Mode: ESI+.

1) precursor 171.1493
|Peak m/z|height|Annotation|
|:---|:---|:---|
|171.149|100|C9H19N2O+ (precursor)|
|89.071|87|C3H9N2O+|
|72.045|56|C3H6NO+|
|83.086|16|C6H11+|
|55.055|7|C4H7+|
|90.075|2||
|69.070|2||
Likely formula C9H18N2O ([M+H]+, ion C9H19N2O+). (p = 0.90). Elutes at 3 s.
Possible structures for C9H18N2O [M+H]+ (probability): 3-Cyclohexyl-1,1-dimethylurea, CN(C)C(=O)NC1CCCCC1 14%; not listed 86%

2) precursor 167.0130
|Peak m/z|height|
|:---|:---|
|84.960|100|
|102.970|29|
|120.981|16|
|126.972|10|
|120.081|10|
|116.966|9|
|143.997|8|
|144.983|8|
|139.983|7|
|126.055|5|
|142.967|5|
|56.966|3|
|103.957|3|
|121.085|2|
Reads as inorganic or metal-containing ion. (p = 0.80). Elutes at 8 s.

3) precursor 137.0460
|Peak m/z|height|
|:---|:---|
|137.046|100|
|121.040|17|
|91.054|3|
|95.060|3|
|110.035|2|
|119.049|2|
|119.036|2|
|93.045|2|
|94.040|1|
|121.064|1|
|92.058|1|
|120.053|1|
Likely formula C5H4N4O ([M+H]+, ion C5H5N4O+). Elutes at 26 s.

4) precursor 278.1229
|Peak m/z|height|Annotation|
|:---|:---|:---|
|278.123|100|C11H20NO7+ (precursor)|
|120.081|37|C8H10N+|
|173.045|33|C7H9O5+|
|73.029|25|C3H5O2+|
|155.034|20||
|219.050|19|C8H11O7+|
|201.040|18|C8H9O6+|
|60.081|15|C3H10N+|
|113.023|11|C5H5O3+|
|133.061|10||
|84.081|10|C5H10N+|
|86.096|9|C5H12N+|
|72.081|8|C4H10N+|
|157.050|7|C7H9O4+|
Tentative composition C11H20NO7+. (p = 0.53). Elutes at 30 s.
Possible structures (probability): C[N+](C)(C)CCOC(=O)CC(O)(CC(=O)O)C(=O)O as [M]+ 30%; C[N+](C)(C)CCOC(=O)C(O)(CC(=O)O)CC(=O)O as [M+H]+ 4%; C[N+](C)(C)CCOC(=O)CC(C(=O)O)C(O)C(=O)O as [M]+ 4%; C[N+](C)(C)CCOC(=O)C(O)C(CC(=O)O)C(=O)O as [M]+ 3%; not listed 59%

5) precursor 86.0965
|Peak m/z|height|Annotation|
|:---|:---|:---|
|86.097|100|C5H12N+ (precursor)|
|69.070|97|C5H9+|
|57.058|22||
|56.965|11||
|58.066|7|C3H8N+|
|70.074|7||
|56.050|6|C3H6N+|
|67.054|3||
|72.937|3||
Likely formula C5H11N ([M+H]+, ion C5H12N+). (p = 0.81). Elutes at 35 s.

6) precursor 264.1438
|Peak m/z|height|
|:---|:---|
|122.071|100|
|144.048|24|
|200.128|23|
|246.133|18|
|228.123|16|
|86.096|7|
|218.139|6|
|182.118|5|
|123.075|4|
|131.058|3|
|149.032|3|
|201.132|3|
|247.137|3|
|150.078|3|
Tentative composition C11H22NO6+. Elutes at 38 s.

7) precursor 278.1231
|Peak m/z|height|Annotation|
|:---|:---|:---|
|278.123|100|C11H20NO7+ (precursor)|
|173.045|33|C7H9O5+|
|234.112|32||
|262.107|27||
|73.029|23|C3H5O2+|
|155.034|21||
|120.081|21|C8H10N+|
|70.065|19|C4H8N+|
|219.050|19|C8H11O7+|
|201.040|15|C8H9O6+|
|60.081|14|C3H10N+|
|86.096|11|C5H12N+|
|261.087|10||
|113.023|9|C5H5O3+|
Tentative composition C11H20NO7+. (p = 0.55). Elutes at 41 s.
Possible structures (probability): C[N+](C)(C)CCOC(=O)C(O)(CC(=O)O)CC(=O)O as [M]+ 17%; C[N+](C)(C)CCOC(=O)CC(O)(CC(=O)O)C(=O)O as [M+H]+ 8%; not listed 75%

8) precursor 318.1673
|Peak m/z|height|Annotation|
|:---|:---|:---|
|86.097|100|C5H12N+|
|143.118|79|C7H15N2O+|
|148.061|38|C5H10NO4+|
|159.092|33|C10H11N2+|
|70.065|26|C4H8N+|
|72.081|21|C4H10N+|
|173.129|19|C8H17N2O2+|
|201.124|18|C9H17N2O3+|
|110.071|17|C5H8N3+|
|170.060|17|C11H8NO+|
|171.113|14|C8H15N2O2+|
|116.071|13|C5H10NO2+|
|84.081|12|C5H10N+|
|130.050|12|C5H8NO3+|
Likely formula C13H23N3O6 ([M+H]+, ion C13H24N3O6+). This scan alone may not settle the call. (p = 0.82). Elutes at 43 s.

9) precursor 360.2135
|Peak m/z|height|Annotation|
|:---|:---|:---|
|86.096|100|C5H12N+|
|185.165|65|C10H21N2O+|
|72.081|35|C4H10N+|
|213.160|26|C11H21N2O2+|
|148.061|14|C5H10NO4+|
|247.129|9|C10H19N2O5+|
|186.169|8||
|70.065|7|C4H8N+|
|87.100|6||
|187.144|5|C9H19N2O2+|
|147.113|4|C6H15N2O2+|
|214.164|4||
|130.050|3||
|84.081|3||
Tentatively Leu-Val-Glu, CC(C)CC(N)C(=O)NC(C(=O)NC(CCC(=O)O)C(=O)O)C(C)C or a related isomer (C16H29N3O6, [M+H]+). Class: Polypeptides. (p = 0.51). Elutes at 45 s.
Possible structures for C16H29N3O6 [M+H]+ (probability): Leu-Val-Glu, CC(C)CC(N)C(=O)NC(C(=O)NC(CCC(=O)O)C(=O)O)C(C)C 8%; Val-Leu-Glu, CC(C)CC(NC(=O)C(N)C(C)C)C(=O)NC(CCC(=O)O)C(=O)O 6%; not listed 86%

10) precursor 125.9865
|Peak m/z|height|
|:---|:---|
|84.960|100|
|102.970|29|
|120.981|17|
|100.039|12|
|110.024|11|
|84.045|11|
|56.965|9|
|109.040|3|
Likely calcium adduct ion: CaC3H4NO2+. (p = 0.65). Elutes at 48 s.

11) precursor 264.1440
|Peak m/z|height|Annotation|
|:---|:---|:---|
|122.071|100||
|200.129|53|C10H18NO3+|
|246.133|43|C11H20NO5+|
|228.123|39|C11H18NO4+|
|144.048|26||
|86.097|24|C5H12N+|
|218.139|15|C10H20NO4+|
|84.081|9|C5H10N+|
|182.120|9||
|201.132|8||
|72.081|8|C4H10N+|
|131.058|7||
|70.065|7|C4H8N+|
|247.137|7||
Tentative composition C11H22NO6+. (p = 0.89). Elutes at 48 s.

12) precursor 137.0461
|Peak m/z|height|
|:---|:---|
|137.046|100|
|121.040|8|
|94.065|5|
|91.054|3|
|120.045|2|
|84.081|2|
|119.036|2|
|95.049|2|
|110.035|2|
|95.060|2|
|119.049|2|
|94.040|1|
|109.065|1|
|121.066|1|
Likely formula C5H4N4O ([M+H]+, ion C5H5N4O+). Elutes at 49 s.

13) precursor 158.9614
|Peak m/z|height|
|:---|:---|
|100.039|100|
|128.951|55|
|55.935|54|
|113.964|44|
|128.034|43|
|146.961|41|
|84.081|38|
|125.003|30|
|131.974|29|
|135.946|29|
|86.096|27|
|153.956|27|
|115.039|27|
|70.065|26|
Likely iron adduct ion: FeC3H5NO3+. (p = 0.96). Elutes at 51 s.

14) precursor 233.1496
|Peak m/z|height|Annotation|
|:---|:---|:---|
|74.060|100|C3H8NO+|
|86.097|75|C5H12N+|
|132.102|27|C6H14NO2+|
|87.101|20||
|187.144|19|C9H19N2O2+|
|233.150|16|C10H21N2O4+ (precursor)|
|151.112|16||
|72.081|10|C4H10N+|
|56.050|8|C3H6N+|
|84.081|7|C5H10N+|
|215.140|7|C10H19N2O3+|
|84.044|7|C4H6NO+|
|70.065|6|C4H8N+|
|85.040|5|C3H5N2O+|
Likely formula C10H20N2O4 ([M+H]+, ion C10H21N2O4+). Class: Carboxylic acids and derivatives. (p = 0.94). Elutes at 52 s.
Possible structures for C10H20N2O4 [M+H]+ (probability): Threonylleucine, CC(C)CC(NC(=O)C(N)C(C)O)C(=O)O 30%; Thr-Ile, CCC(C)C(NC(=O)C(N)C(C)O)C(=O)O 10%; not listed 60%

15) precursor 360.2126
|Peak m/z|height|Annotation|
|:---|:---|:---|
|86.097|100|C5H12N+|
|185.165|56|C10H21N2O+|
|72.081|44|C4H10N+|
|213.160|24|C11H21N2O2+|
|199.181|15|C11H23N2O+|
|148.061|14|C5H10NO4+|
|261.144|8|C11H21N2O5+|
|186.169|8||
|133.061|8|C4H9N2O3+|
|87.100|7||
|227.175|5|C12H23N2O2+|
|214.163|4||
|200.184|3||
|130.050|3||
Tentatively Leu-Val-Glu, CC(C)CC(N)C(=O)NC(C(=O)NC(CCC(=O)O)C(=O)O)C(C)C or a related isomer (C16H29N3O6, [M+H]+). Class: Polypeptides. (p = 0.51). Elutes at 55 s.
Possible structures for C16H29N3O6 [M+H]+ (probability): Leu-Val-Glu, CC(C)CC(N)C(=O)NC(C(=O)NC(CCC(=O)O)C(=O)O)C(C)C 8%; Val-Leu-Glu, CC(C)CC(NC(=O)C(N)C(C)C)C(=O)NC(CCC(=O)O)C(=O)O 6%; not listed 86%

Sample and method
Organism or sample type: Mus musculus
Mass spectrometer: Q-Exactive
Preparation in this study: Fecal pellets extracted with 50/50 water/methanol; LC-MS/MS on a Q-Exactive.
Treatment: room air control
Time: collection 2
Extract: 50/50 water/methanol
Genotype: LDLR knockout
Cage: 12
Material: feces
Setting: On counter
Dose: 4 weeks
Latitude and longitude as deposited: 32.84 N, 117.26 W
Medium: high-fat diet
Dataset: Mouse Fecal Metabolites
